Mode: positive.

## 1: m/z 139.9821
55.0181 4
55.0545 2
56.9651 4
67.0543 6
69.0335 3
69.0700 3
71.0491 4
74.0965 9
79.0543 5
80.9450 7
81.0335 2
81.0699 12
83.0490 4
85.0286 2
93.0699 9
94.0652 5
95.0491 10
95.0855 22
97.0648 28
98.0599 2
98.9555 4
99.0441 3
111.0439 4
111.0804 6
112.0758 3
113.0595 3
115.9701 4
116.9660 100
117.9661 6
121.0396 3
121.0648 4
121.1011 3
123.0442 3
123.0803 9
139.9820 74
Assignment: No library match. Formula: undetermined. RT 128 s.

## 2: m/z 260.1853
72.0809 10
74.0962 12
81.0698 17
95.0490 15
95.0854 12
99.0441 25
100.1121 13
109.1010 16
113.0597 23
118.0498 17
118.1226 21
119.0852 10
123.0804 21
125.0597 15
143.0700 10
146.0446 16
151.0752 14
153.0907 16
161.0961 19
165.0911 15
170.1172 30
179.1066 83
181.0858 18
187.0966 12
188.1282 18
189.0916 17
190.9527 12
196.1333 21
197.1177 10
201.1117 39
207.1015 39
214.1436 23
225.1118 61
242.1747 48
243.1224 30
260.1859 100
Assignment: Fragment formulas: 242.1747 C13H24NO3+, 201.1117 C10H17O4+, 179.1066 C11H15O2+, 170.1172 C9H16NO2+. Best ion formula, uncertain: C13H26NO4+. RT 130 s.

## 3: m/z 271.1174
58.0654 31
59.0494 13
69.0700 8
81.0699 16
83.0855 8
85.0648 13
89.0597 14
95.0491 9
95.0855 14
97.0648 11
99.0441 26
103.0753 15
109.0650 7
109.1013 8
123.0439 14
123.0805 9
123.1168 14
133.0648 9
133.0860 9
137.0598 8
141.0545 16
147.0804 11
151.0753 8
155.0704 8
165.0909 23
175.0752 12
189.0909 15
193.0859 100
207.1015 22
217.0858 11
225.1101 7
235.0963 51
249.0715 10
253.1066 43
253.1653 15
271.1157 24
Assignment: Fragments: 235.0963 C13H15O4+, 193.0859 C11H13O3+. Likely formula C13H18O6 ([M+H]+, ion C13H19O6+). RT 131 s.

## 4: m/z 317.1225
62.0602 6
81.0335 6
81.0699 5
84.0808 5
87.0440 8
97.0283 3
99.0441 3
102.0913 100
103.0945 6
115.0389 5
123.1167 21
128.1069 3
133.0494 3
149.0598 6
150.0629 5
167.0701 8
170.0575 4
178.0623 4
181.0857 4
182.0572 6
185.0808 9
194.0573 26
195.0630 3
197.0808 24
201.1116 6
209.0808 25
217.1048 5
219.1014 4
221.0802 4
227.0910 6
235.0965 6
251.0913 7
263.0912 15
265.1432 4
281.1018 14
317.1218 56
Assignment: Fragment formulas: 209.0808 C11H13O4+, 197.0808 C10H13O4+, 123.1167 C9H15+. Likely formula C14H20O8 ([M+H]+, ion C14H21O8+). RT 132 s.

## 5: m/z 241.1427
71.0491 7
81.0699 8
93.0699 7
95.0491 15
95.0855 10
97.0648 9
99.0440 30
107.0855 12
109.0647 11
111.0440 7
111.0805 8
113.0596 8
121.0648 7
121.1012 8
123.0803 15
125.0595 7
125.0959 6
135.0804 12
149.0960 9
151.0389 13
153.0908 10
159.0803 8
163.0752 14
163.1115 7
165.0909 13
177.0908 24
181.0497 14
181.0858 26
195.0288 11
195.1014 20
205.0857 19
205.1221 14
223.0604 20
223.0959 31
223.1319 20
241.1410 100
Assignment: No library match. Formula: undetermined. Precursor loses H2O to 223.1319, 2 H2O to 205.1221, C2H6O to 195.1014, C6H10O4 to 95.0855. Fragments with one fitting formula: 123.0803 C8H11O+, 99.0440 C5H7O2+, 95.0491 C6H7O+. RT 133 s.

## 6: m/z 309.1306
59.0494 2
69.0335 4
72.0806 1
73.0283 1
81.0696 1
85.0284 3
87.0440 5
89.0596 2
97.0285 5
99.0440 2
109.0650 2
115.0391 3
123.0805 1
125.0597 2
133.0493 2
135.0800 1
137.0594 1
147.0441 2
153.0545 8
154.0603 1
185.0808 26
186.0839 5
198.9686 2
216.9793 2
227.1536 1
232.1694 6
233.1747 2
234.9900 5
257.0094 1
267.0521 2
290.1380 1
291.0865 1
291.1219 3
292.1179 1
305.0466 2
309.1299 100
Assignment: Fragments: 185.0808 C9H13O4+, 153.0545 C8H9O3+. Best ion formula, uncertain: C14H22NaO6+. RT 134 s.

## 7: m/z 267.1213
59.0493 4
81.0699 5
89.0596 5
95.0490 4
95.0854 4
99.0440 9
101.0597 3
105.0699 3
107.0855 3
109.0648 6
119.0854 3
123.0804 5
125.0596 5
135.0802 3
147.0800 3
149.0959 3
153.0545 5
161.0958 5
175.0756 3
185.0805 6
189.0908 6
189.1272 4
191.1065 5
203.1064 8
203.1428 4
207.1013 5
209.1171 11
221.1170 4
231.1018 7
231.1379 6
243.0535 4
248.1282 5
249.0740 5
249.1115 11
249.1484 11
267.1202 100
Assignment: Best ion formula, uncertain: C12H20NaO5+. A better scan would help confirm this. RT 135 s.

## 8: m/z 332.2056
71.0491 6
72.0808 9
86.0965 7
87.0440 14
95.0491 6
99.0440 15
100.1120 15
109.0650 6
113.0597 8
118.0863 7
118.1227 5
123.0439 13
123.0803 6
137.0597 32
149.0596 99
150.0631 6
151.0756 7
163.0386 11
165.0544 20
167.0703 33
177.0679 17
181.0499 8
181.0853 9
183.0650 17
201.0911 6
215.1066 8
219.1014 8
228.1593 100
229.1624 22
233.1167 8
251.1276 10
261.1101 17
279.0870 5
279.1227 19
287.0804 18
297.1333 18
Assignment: Best ion formula, uncertain: C16H30NO6+. A better scan would help confirm this. RT 135 s.

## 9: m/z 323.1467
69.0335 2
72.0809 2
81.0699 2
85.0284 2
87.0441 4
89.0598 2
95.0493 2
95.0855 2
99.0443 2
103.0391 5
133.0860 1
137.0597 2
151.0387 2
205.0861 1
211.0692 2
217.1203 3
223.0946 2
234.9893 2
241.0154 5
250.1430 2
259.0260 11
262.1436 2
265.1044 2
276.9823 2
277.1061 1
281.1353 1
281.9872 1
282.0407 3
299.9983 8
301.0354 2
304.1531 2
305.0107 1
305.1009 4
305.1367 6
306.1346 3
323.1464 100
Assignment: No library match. Formula: undetermined. Precursor loses H2O to 305.1367, C2H2O to 281.1353. Fragments with one fitting formula: 103.0391 C4H7O3+, 99.0443 C5H7O2+, 87.0441 C4H7O2+. RT 135 s.

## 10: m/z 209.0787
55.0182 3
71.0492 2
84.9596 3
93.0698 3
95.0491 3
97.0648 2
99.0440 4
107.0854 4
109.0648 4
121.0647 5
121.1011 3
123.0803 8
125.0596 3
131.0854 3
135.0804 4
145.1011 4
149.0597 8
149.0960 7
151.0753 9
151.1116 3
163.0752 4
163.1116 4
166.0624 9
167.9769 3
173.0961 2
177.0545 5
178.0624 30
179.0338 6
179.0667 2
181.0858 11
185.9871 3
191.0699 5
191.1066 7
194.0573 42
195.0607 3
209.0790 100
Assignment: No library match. Formula: undetermined. Fragments with one fitting formula: 123.0803 C8H11O+, 109.0648 C7H9O+, 99.0440 C5H7O2+. RT 136 s.

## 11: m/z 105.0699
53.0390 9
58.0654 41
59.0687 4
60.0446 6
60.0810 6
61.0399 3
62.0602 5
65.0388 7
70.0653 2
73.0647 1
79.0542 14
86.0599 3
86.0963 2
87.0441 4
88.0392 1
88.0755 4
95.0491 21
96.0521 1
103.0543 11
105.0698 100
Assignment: Fragment formulas: 79.0542 C6H7+, 65.0388 C5H5+, 53.0390 C4H5+. Ion formula C8H9+; adduct and structure open. RT 138 s.

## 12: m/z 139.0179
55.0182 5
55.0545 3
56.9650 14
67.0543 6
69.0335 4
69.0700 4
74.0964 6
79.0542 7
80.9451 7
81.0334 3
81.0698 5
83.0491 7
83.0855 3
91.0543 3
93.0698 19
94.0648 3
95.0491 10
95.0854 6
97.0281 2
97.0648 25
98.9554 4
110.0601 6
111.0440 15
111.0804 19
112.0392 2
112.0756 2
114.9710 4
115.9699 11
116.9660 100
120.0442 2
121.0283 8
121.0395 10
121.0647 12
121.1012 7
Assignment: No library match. Formula: undetermined. RT 140 s.

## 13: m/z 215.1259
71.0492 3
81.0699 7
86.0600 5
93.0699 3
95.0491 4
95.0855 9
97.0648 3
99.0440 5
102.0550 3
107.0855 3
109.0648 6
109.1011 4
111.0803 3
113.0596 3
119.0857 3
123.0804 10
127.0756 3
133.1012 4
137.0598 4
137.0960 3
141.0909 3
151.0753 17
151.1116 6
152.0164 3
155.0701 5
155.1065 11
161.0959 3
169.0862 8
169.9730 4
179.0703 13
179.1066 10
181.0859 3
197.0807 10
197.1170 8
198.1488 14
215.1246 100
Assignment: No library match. Formula: undetermined. Fragments with one fitting formula: 155.1065 C9H15O2+, 123.0804 C8H11O+, 95.0855 C7H11+. RT 140 s.

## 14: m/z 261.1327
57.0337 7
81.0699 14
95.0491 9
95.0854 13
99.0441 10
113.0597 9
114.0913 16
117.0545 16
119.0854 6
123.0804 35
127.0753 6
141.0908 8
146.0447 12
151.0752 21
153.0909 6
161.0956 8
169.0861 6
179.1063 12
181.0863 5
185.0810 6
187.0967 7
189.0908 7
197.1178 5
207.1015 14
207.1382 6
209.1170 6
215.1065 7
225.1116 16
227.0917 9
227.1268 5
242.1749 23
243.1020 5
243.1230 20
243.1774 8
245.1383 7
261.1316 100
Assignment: Ion formula C12H21O6+; adduct and structure open. A better scan would help confirm this. RT 140 s.

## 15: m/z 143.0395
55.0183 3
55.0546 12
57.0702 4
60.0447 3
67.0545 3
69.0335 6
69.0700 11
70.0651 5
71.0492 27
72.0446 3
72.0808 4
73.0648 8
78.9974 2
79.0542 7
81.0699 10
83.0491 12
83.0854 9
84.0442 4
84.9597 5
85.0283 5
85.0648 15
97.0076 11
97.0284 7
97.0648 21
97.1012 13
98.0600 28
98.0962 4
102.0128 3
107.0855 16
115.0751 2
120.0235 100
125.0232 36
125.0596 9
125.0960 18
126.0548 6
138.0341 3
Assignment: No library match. Formula: undetermined. Fragments with one fitting formula: 98.0600 C5H8NO+, 97.0648 C6H9O+, 71.0492 C4H7O+. RT 141 s.

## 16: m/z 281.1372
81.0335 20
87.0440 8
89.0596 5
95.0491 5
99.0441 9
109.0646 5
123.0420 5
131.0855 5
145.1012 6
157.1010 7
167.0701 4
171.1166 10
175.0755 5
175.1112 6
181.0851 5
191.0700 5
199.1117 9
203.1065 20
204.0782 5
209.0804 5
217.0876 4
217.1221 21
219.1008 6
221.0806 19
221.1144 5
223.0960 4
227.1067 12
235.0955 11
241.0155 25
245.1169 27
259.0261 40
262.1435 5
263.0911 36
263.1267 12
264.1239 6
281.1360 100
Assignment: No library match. Formula: undetermined. Precursor loses H2O to 263.1267, 2 H2O to 245.1169, 3 H2O to 227.1067, CH2O2 + H2O to 217.1221. Fragments with one fitting formula: 171.1166 C13H15+, 99.0441 C5H7O2+, 81.0335 C5H5O+. RT 141 s.

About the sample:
Source given for the study: built environment
Acquired on: Q Exactive
Study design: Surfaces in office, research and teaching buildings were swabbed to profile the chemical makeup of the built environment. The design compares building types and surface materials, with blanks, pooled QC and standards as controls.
Setting: teaching building
Surface location: Male Statue
Extract: 50% ethanol
Material: wood surface swab
Method: C18 positive ESI Q Exactive Plus
Project: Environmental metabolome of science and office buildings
Keywords: built environment
MassIVE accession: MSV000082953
